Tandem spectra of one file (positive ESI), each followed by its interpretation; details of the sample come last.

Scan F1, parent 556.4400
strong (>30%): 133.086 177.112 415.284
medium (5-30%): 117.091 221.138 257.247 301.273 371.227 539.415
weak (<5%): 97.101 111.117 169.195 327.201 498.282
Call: Ion formula C28H62NO9+; adduct and structure open. Class: Organooxygen compounds. Estimated probability 1.00. Retention time: 18.2 min.
Fragment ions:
  97.101 = C7H13+
  111.117 = C8H15+
  117.091 = C6H13O2+
  133.086 = C6H13O3+
  177.112 = C8H17O4+
  221.138 = C10H21O5+
  257.247 = C16H33O2+
  301.273 = C18H37O3+
  371.227 = C16H35O9+
  539.415 = C28H59O9+

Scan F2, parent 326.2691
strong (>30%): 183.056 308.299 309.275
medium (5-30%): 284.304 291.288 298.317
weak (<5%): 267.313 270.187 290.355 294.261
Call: Ion formula C19H36NO3+; adduct and structure open. This scan alone may not settle the call. Some main peaks are unassigned, so the spectrum may be mixed. Retention time: 18.2 min.

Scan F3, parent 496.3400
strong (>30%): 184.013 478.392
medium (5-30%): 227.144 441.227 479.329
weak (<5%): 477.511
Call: Ion formula probably C24H51NO7P+. Some main peaks are unassigned, so the spectrum may be mixed. Retention time: 18.2 min.

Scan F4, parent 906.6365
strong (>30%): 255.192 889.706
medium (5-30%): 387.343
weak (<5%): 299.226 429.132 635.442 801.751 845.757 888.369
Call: Ion formula probably C44H92NO17+. This scan alone may not settle the call. Some main peaks are unassigned, so the spectrum may be mixed. Retention time: 18.4 min.

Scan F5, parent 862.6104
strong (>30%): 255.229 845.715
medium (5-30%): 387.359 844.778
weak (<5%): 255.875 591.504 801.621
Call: Ion formula probably C42H88NO16+. This scan alone may not settle the call. Some main peaks are unassigned, so the spectrum may be mixed. Retention time: 18.5 min.

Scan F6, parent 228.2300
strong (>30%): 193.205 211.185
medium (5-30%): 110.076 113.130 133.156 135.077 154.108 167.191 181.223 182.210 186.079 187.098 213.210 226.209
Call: Ion formula probably C14H30NO+. This scan alone may not settle the call. Retention time: 18.6 min.

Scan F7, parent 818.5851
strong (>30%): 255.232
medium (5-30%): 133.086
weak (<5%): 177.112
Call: Tentatively CCCCCCCCCCCCCC(=O)OCCOCCOCCOCCOCCOCCOCCOCCOCCOCCOCCOCCOCCO or a related isomer (C40H80O15, [M+NH4]+). Estimated probability 0.52. Retention time: 18.7 min.
Structure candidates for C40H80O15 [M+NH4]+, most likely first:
  CCCCCCCCCCCCCC(=O)OCCOCCOCCOCCOCCOCCOCCOCCOCCOCCOCCOCCOCCO: 48%
  none of these: 52%
Fragment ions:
  133.086 = C6H13O3+
  255.232 = C16H31O2+

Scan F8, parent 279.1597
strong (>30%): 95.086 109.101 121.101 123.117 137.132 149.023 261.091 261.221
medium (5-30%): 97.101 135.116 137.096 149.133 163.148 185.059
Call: C16H23O4+; most likely C16H22O4 as [M+H]+. No structure assigned. Class: Benzene and substituted derivatives. Estimated probability 0.94. Retention time: 18.7 min.
Structure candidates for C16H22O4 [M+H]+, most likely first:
  Dibutyl phthalate, CCCCOC(=O)c1ccccc1C(=O)OCCCC: 20%
  Diisobutyl phthalate, CC(C)COC(=O)c1ccccc1C(=O)OCC(C)C: 11%
  MEHP, CCCCC(CC)COC(=O)c1ccccc1C(=O)O: 6%
  Octyl hydrogen phthalate, CCCCCCCCOC(=O)c1ccccc1C(=O)O: 4%
  none of these: 59%
Fragment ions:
  95.086 = C7H11+
  97.101 = C7H13+
  109.101 = C8H13+
  121.101 = C9H13+
  123.117 = C9H15+
  135.116 = C10H15+
  137.096 = C9H13O+
  137.132 = C10H17+
  149.023 = C8H5O3+
  149.133 = C11H17+
  163.148 = C12H19+

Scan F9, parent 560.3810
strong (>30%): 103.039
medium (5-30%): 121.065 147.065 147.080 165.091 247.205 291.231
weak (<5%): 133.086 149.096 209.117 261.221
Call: Tentatively CCCCCCCCCc1ccc(OCCOCCOCCOCCOCCOCCOCC(=O)O)cc1 or a related isomer (C29H50O9, [M+NH4]+). Estimated probability 0.50. Retention time: 18.8 min.
Structure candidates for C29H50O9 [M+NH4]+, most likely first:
  CCCCCCCCCc1ccc(OCCOCCOCCOCCOCCOCCOCC(=O)O)cc1: 13%
  CCC(C)CCC(CC)c1ccc(OCCOCCOCCOCCOCCOCCOCC(=O)O)cc1: 6%
  none of these: 81%
Fragment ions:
  103.039 = C4H7O3+
  121.065 = C8H9O+
  133.086 = C6H13O3+
  147.065 = C6H11O4+
  147.080 = C10H11O+
  165.091 = C10H13O2+
  247.205 = C17H27O+
  291.231 = C19H31O2+

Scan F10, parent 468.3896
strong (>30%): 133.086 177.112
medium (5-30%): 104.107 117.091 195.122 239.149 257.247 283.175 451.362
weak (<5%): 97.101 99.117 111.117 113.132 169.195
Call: Tentatively Hexaethylene glycol monododecyl ether, CCCCCCCCCCCCOCCOCCOCCOCCOCCOCCO or a related isomer (C24H50O7, [M+NH4]+). Estimated probability 0.52. Retention time: 18.8 min.
Structure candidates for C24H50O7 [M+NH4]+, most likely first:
  Hexaethylene glycol monododecyl ether, CCCCCCCCCCCCOCCOCCOCCOCCOCCOCCO: 43%
  none of these: 57%
Fragment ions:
  97.101 = C7H13+
  111.117 = C8H15+
  117.091 = C6H13O2+
  195.122 = C8H19O5+
  239.149 = C10H23O6+
  257.247 = C16H33O2+
  283.175 = C12H27O7+
  451.362 = C24H51O7+

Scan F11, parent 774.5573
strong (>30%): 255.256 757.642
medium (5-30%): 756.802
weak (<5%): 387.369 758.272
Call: Ion formula C38H80NO14+; adduct and structure open. This scan alone may not settle the call. Some main peaks are unassigned, so the spectrum may be mixed. Retention time: 18.9 min.

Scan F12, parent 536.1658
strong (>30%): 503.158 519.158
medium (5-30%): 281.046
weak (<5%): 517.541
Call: Likely siloxane background ion. This scan alone may not settle the call. Estimated probability 0.93. Retention time: 19.0 min.

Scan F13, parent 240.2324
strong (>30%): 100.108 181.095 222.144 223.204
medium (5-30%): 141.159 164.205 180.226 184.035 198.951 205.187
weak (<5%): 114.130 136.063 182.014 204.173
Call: Ion formula C15H30NO+; adduct and structure open. This scan alone may not settle the call. Some main peaks are unassigned, so the spectrum may be mixed. Retention time: 19.0 min.

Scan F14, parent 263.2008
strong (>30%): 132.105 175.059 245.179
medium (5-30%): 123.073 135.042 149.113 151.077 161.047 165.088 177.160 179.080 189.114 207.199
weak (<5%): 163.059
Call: Ion formula C17H27O2+; adduct and structure open. This scan alone may not settle the call. Some main peaks are unassigned, so the spectrum may be mixed. Retention time: 19.1 min.

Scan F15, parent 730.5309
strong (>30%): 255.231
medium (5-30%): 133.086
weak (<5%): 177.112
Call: Tentatively CCCCCCCCCCCCCC(=O)OCCOCCOCCOCCOCCOCCOCCOCCOCCOCCOCCO or a related isomer (C36H72O13, [M+NH4]+). Class: Fatty Acyls. Estimated probability 0.52. Retention time: 19.1 min.
Structure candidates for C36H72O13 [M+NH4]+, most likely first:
  CCCCCCCCCCCCCC(=O)OCCOCCOCCOCCOCCOCCOCCOCCOCCOCCOCCO: 44%
  none of these: 56%
Fragment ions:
  133.086 = C6H13O3+
  255.231 = C16H31O2+

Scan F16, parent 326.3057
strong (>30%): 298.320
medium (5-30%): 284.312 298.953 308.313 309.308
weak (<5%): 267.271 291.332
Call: Ion formula probably C20H40NO2+. Some main peaks are unassigned, so the spectrum may be mixed. Retention time: 19.3 min.

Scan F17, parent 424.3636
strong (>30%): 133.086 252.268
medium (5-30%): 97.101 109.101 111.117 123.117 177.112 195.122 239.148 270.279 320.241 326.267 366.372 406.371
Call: Likely Laureth-5, CCCCCCCCCCCCOCCOCCOCCOCCOCCO or a close isomer (C22H46O6, [M+NH4]+). Estimated probability 0.86. Retention time: 19.3 min.
Structure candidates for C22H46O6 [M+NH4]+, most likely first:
  Laureth-5, CCCCCCCCCCCCOCCOCCOCCOCCOCCO: 45%
  none of these: 55%
Fragment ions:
  97.101 = C7H13+
  109.101 = C8H13+
  111.117 = C8H15+
  123.117 = C9H15+
  195.122 = C8H19O5+
  239.148 = C10H23O6+
  326.267 = C19H36NO3+

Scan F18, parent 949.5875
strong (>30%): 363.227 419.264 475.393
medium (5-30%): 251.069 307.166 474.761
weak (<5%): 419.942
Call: Ion formula probably C56H87O8P2+. This scan alone may not settle the call. Estimated probability 0.74. Retention time: 19.4 min.
Structure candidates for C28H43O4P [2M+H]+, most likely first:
  bis(2,4-ditert-butylphenyl) hydrogen phosphate, CC(C)(C)c1ccc(OP(=O)(O)Oc2ccc(C(C)(C)C)cc2C(C)(C)C)c(C(C)(C)C)c1: 29%
  bis(2,6-ditert-butylphenyl) hydrogen phosphate, CC(C)(C)c1cccc(C(C)(C)C)c1OP(=O)(O)Oc1c(C(C)(C)C)cccc1C(C)(C)C: 3%
  none of these: 68%
Fragment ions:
  307.166 = C14H28O5P+
  363.227 = C18H36O5P+

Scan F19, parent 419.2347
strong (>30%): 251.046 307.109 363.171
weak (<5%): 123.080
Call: Tentatively CC(C)(C)c1ccc(OP(=O)(O)Oc2ccccc2C(C)(C)C)c(C(C)(C)C)c1 or a related isomer (C24H35O4P, [M+H]+). Class: Organic phosphoric acids and derivatives. Estimated probability 0.50. Retention time: 19.5 min.
Structure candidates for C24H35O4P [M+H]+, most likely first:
  CC(C)(C)c1ccc(OP(=O)(O)Oc2ccccc2C(C)(C)C)c(C(C)(C)C)c1: 13%
  CC(C)(C)c1ccc(OP(=O)(O)Oc2ccc(C(C)(C)C)cc2C(C)(C)C)cc1 (in silico): 5%
  none of these: 82%
Fragment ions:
  251.046 = C12H12O4P+
  307.109 = C16H20O4P+
  363.171 = C20H28O4P+

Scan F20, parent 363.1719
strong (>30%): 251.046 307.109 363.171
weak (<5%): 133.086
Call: C20H28O4P+; most likely C20H27O4P as [M+H]+. No structure assigned. Estimated probability 0.72. Retention time: 19.6 min.
Structure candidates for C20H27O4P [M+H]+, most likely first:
  bis(4-tert-butylphenyl) hydrogen phosphate, CC(C)(C)c1ccc(OP(=O)(O)Oc2ccc(C(C)(C)C)cc2)cc1: 28%
  bis(2-tert-butylphenyl) hydrogen phosphate, CC(C)(C)c1ccccc1OP(=O)(O)Oc1ccccc1C(C)(C)C: 8%
  none of these: 64%
Fragment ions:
  251.046 = C12H12O4P+
  307.109 = C16H20O4P+
  363.171 = C20H28O4P+ precursor

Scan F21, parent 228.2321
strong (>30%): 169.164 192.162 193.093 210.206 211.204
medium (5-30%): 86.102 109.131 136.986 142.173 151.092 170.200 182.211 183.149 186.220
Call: Ion formula probably C14H30NO+. This scan alone may not settle the call. Retention time: 19.6 min.

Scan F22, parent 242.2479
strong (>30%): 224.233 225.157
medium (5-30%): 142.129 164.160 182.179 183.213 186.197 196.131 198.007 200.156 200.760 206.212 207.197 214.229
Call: Ion formula probably C15H32NO+. This scan alone may not settle the call. Retention time: 19.7 min.

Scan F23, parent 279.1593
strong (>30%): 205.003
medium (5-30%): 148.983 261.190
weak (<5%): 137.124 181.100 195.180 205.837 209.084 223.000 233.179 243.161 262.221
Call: Ion formula C16H23O4+; adduct and structure open. This scan alone may not settle the call. Some main peaks are unassigned, so the spectrum may be mixed. Retention time: 19.7 min.

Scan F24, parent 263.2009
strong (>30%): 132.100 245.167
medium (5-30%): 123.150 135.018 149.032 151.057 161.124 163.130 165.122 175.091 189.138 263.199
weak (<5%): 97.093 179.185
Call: Ion formula C17H27O2+; adduct and structure open. This scan alone may not settle the call. Some main peaks are unassigned, so the spectrum may be mixed. Retention time: 20.1 min.

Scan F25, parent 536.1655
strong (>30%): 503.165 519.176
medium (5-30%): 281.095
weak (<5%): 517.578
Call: Likely siloxane background ion. This scan alone may not settle the call. Estimated probability 0.93. Retention time: 20.2 min.

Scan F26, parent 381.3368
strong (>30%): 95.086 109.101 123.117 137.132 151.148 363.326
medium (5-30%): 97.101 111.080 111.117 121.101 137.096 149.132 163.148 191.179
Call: C24H45O3+; most likely C24H44O3 as [M+H]+. No structure assigned. Estimated probability 0.81. Retention time: 20.4 min.
Fragment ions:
  95.086 = C7H11+
  97.101 = C7H13+
  109.101 = C8H13+
  111.080 = C7H11O+
  111.117 = C8H15+
  121.101 = C9H13+
  123.117 = C9H15+
  137.096 = C9H13O+
  137.132 = C10H17+
  149.132 = C11H17+
  151.148 = C11H19+
  163.148 = C12H19+
  191.179 = C14H23+
  363.326 = C24H43O2+

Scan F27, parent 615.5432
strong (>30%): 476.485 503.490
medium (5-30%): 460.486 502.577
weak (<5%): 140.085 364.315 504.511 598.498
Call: Likely inorganic or metal-containing ion. This scan alone may not settle the call. Estimated probability 0.78. Retention time: 20.6 min.

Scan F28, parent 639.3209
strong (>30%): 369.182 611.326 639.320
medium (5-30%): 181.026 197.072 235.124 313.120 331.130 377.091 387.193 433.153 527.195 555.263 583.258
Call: Losses from the precursor: CO to 611.326, C4H8 to 583.258. Formula candidates: C42H43N2O4+ (100% of fragment height). Retention time: 20.6 min.

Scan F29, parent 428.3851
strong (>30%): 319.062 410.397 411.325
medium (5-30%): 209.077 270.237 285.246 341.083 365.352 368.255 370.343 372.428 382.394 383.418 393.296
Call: Ion formula probably C24H50N3O3+. This scan alone may not settle the call. Some main peaks are unassigned, so the spectrum may be mixed. Retention time: 20.7 min.

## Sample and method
Organism: Homo sapiens
MS platform: LTQ Orbitrap Velos
Study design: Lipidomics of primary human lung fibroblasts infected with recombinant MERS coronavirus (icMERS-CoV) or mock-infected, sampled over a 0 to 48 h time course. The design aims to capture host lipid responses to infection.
Sample: material: primary lung fibroblasts; method: lipidomics LC-MS/MS, HSST3 column, positive mode; time: 24 h; treatment: mock infection (control)
Study: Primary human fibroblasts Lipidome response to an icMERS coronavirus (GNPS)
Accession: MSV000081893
